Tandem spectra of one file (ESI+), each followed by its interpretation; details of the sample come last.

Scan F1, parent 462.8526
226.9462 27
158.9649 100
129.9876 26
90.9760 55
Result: Likely inorganic or metal-containing ion. Confidence 0.80. Observed at 11.2 min.

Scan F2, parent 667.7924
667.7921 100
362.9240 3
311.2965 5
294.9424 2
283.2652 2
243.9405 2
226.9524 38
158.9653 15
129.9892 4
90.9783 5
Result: Likely inorganic or metal-containing ion. Confidence 0.80. Observed at 11.2 min.

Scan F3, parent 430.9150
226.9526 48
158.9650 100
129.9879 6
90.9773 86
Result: Likely salt cluster ion: C6H6O12Na7+. Confidence 0.84. Observed at 11.3 min.

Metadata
Source: Mus musculus
Instrument: impact
Preparation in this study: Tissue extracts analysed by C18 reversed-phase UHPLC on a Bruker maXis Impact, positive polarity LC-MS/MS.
Method: C18 RP-UHPLC positive maXis Impact
Material: cervix
Treatment: GBS colonization
Repository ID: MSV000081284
